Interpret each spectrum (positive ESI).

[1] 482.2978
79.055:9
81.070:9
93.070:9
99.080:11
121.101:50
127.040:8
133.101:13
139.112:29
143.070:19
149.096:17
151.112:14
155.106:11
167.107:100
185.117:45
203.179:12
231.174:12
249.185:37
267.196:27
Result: Small ions: 151.112 C10H15O+, 149.096 C10H13O+, 143.070 C7H11O3+, 139.112 C9H15O+, 121.101 C9H13+. Tentative formulas, best first: C22H44NO10+ (score 0.12, explains 94%). It comes off at 422 s.

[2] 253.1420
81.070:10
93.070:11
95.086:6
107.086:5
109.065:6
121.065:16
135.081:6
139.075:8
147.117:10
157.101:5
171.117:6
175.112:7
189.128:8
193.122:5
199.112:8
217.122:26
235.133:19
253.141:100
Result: Small ions: 147.117 C11H15+, 121.065 C8H9O+, 95.086 C7H11+, 93.070 C7H9+, 81.070 C6H9+. It comes off at 423 s.

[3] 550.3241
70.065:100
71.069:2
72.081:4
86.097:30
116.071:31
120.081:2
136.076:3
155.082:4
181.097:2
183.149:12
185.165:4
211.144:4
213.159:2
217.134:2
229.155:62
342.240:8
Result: Ion formula probably C27H44N5O7+. This spectrum alone may not be enough to confirm it. It comes off at 429 s.

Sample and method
Source given for the study: 818|Bacteroides thetaiotaomicron
Instrument: Q Exactive
Run details: medium: PSB; time: 0 h; method: C18 reverse phase, positive mode, Q Exactive; extract: C18 SPE, methanol-water (1:1); treatment: Lettuce extract
Dataset: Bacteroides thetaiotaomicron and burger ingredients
